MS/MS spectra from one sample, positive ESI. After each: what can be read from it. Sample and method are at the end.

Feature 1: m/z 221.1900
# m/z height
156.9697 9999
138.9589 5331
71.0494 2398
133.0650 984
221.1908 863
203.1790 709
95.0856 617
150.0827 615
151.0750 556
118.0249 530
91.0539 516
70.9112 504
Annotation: Tentative composition C15H25O+. Some main peaks are unassigned, so the spectrum may be mixed. Observed at 429 s.

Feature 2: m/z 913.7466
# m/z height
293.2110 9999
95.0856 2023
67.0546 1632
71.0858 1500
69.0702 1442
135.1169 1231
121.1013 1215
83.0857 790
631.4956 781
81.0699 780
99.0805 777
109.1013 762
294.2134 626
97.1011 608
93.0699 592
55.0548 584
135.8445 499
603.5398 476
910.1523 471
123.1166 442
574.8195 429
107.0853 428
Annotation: Ion C57H101O8+, likely [M+H]+ of C57H100O8; structure open. This ion alone may not settle the call. Confidence 0.78. Observed at 586 s.
Assigned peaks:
- m/z 55.0548 C4H7+
- m/z 67.0546 C5H7+
- m/z 69.0702 C5H9+
- m/z 71.0858 C5H11+
- m/z 81.0699 C6H9+
- m/z 83.0857 C6H11+
- m/z 93.0699 C7H9+
- m/z 95.0856 C7H11+
- m/z 97.1011 C7H13+
- m/z 99.0805 C6H11O+
- m/z 107.0853 C8H11+
- m/z 109.1013 C8H13+
- m/z 121.1013 C9H13+
- m/z 123.1166 C9H15+
- m/z 135.1169 C10H15+
- m/z 293.2110 C18H29O3+
- m/z 631.4956 C39H67O6+

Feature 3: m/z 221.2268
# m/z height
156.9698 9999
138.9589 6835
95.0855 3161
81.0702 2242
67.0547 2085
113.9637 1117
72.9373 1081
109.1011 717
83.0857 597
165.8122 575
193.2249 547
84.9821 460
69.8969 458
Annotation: Tentative composition C16H29+. This ion alone may not settle the call. Some main peaks are unassigned, so the spectrum may be mixed. Observed at 458 s.

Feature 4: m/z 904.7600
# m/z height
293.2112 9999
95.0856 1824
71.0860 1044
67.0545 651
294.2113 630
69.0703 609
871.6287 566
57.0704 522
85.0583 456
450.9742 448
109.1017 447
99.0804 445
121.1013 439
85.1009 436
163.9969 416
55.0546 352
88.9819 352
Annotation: Tentative composition C55H102NO8+. Observed at 528 s.
Assigned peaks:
- m/z 57.0704 C4H9+
- m/z 67.0545 C5H7+
- m/z 69.0703 C5H9+
- m/z 71.0860 C5H11+
- m/z 85.1009 C6H13+
- m/z 95.0856 C7H11+
- m/z 99.0804 C6H11O+
- m/z 109.1017 C8H13+
- m/z 121.1013 C9H13+
- m/z 293.2112 C18H29O3+

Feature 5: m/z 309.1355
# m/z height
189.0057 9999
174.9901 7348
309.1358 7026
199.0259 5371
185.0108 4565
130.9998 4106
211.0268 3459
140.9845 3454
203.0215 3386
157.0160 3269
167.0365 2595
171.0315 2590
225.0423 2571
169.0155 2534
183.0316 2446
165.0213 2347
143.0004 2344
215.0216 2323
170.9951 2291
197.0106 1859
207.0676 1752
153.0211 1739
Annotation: Probably not a sample metabolite as such: nickel adduct ion, NiC16H27O2+. Confidence 0.67. Observed at 434 s.

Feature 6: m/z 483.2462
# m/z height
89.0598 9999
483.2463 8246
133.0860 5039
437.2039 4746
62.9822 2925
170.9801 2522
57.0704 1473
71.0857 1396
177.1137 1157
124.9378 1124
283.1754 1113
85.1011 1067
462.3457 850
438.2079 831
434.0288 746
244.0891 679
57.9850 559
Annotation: Losses from the precursor: C2H6O to 437.2039. By mass alone: 133.0860 C6H13O3+, 89.0598 C4H9O2+, 85.1011 C6H13+, 71.0857 C5H11+, 57.0704 C4H9+. Possible markers: 133.0860 (polyethylene glycol unit), 89.0598 (polyethylene glycol unit). Observed at 449 s.

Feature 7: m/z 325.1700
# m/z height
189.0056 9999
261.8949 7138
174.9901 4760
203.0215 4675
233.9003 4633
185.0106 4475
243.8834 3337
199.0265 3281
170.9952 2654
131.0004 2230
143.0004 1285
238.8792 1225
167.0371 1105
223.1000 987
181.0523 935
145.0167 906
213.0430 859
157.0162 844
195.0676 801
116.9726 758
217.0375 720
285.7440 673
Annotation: Probably not a sample metabolite as such: calcium adduct ion, CaC11H31N3O3S+. Confidence 0.53. Observed at 482 s.

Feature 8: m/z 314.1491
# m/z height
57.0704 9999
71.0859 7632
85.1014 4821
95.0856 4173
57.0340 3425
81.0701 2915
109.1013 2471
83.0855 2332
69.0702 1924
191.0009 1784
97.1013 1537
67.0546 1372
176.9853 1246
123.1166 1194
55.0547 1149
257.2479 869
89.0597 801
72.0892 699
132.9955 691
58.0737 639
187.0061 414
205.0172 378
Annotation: Formula candidates: C17H20N3O3+ (80% of fragment height). By mass alone: 123.1166 C9H15+, 109.1013 C8H13+, 97.1013 C7H13+, 95.0856 C7H11+, 89.0597 C4H9O2+, 85.1014 C6H13+, 83.0855 C6H11+, 81.0701 C6H9+, 71.0859 C5H11+, 69.0702 C5H9+, 67.0546 C5H7+, 57.0704 C4H9+, 57.0340 C3H5O+, 55.0547 C4H7+. Observed at 462 s.

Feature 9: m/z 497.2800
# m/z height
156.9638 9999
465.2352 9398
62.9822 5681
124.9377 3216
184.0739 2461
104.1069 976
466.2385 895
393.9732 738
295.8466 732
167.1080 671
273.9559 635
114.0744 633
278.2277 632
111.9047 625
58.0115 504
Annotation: Composition C28H43NaO4P+; not identified further. This ion alone may not settle the call. Some main peaks are unassigned, so the spectrum may be mixed. Observed at 499 s.

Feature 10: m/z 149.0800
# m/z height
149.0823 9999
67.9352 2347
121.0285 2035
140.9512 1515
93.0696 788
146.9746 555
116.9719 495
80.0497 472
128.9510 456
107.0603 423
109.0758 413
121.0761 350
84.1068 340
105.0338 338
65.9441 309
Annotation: By mass alone: 80.0497 C5H6N+. Observed at 425 s.

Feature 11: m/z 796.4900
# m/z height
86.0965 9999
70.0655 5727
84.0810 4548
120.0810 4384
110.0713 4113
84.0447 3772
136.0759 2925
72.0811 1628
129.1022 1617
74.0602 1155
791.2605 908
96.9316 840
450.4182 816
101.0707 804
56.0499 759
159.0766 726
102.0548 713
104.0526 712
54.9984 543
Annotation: By mass alone: 159.0766 C6H11N2O3+, 136.0759 C8H10NO+, 129.1022 C6H13N2O+, 120.0810 C8H10N+, 110.0713 C5H8N3+, 102.0548 C4H8NO2+, 101.0707 C4H9N2O+, 86.0965 C5H12N+, 84.0810 C5H10N+, 84.0447 C4H6NO+, 74.0602 C3H8NO+, 72.0811 C4H10N+, 70.0655 C4H8N+, 56.0499 C3H6N+. Possible markers: 136.0759 (tyrosine immonium), 120.0810 (phenylalanine immonium), 110.0713 (histidine immonium). Observed at 720 s.

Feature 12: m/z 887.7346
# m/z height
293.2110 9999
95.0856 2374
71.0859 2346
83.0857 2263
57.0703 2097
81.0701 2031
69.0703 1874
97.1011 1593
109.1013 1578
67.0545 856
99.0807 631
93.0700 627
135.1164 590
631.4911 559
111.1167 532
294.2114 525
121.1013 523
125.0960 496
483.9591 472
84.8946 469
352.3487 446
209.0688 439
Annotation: Tentative composition C55H99O8+. This ion alone may not settle the call. Confidence 0.73. Observed at 591 s.
Assigned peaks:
- m/z 57.0703 C4H9+
- m/z 67.0545 C5H7+
- m/z 69.0703 C5H9+
- m/z 71.0859 C5H11+
- m/z 81.0701 C6H9+
- m/z 83.0857 C6H11+
- m/z 93.0700 C7H9+
- m/z 95.0856 C7H11+
- m/z 97.1011 C7H13+
- m/z 99.0807 C6H11O+
- m/z 109.1013 C8H13+
- m/z 111.1167 C8H15+
- m/z 121.1013 C9H13+
- m/z 125.0960 C8H13O+
- m/z 135.1164 C10H15+
- m/z 293.2110 C18H29O3+

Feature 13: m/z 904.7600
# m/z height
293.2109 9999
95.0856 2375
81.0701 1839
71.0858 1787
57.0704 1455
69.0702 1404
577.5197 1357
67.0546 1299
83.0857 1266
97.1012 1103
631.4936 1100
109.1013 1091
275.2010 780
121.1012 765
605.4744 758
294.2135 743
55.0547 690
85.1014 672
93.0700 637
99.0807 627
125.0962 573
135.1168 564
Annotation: Tentative composition C55H102NO8+. Observed at 589 s.
Assigned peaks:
- m/z 55.0547 C4H7+
- m/z 57.0704 C4H9+
- m/z 67.0546 C5H7+
- m/z 69.0702 C5H9+
- m/z 71.0858 C5H11+
- m/z 81.0701 C6H9+
- m/z 83.0857 C6H11+
- m/z 85.1014 C6H13+
- m/z 93.0700 C7H9+
- m/z 95.0856 C7H11+
- m/z 97.1012 C7H13+
- m/z 99.0807 C6H11O+
- m/z 109.1013 C8H13+
- m/z 121.1012 C9H13+
- m/z 125.0962 C8H13O+
- m/z 135.1168 C10H15+
- m/z 275.2010 C18H27O2+
- m/z 293.2109 C18H29O3+
- m/z 577.5197 C37H69O4+
- m/z 631.4936 C39H67O6+

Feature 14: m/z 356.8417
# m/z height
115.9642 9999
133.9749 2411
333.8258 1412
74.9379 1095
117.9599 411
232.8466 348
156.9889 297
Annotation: Likely inorganic or metal-containing ion. Confidence 0.80. Observed at 481 s.

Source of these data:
Species: Mus musculus
Acquired on: Q Exactive
Preparation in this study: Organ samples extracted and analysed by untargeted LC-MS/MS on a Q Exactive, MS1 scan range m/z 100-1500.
Sex: female
Project: ABX 3D Mouse Plates 22-28
